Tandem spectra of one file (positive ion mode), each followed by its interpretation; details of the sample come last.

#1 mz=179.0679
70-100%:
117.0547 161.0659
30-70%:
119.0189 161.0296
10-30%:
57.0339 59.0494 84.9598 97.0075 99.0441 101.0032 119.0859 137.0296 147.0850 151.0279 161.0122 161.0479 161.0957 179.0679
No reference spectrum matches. No confident formula. Low-mass fragments fit 117.0547 C5H9O3+, 99.0441 C5H7O2+, 59.0494 C3H7O+, 57.0339 C3H5O+. It comes off at 165 s.

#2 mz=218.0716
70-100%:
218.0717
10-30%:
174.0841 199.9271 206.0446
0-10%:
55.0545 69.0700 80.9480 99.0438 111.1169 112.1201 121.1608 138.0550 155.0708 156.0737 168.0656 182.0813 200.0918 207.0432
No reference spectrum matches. No confident formula. Low-mass fragments fit 155.0708 C8H11O3+. It comes off at 165 s.

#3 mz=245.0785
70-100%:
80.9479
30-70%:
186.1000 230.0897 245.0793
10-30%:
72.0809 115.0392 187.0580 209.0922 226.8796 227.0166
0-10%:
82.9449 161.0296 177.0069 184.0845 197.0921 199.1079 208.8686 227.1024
The ion is C12H14NaO4+. This ion alone may not settle the call. It comes off at 165 s.

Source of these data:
Source given for the study: environmental samples
Study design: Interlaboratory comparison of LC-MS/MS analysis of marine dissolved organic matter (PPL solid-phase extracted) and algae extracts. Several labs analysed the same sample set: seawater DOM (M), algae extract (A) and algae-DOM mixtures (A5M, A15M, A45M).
Method: laboratory 24
Extract: PPL solid-phase extraction
Material: algae extract 15% in marine DOM
Title: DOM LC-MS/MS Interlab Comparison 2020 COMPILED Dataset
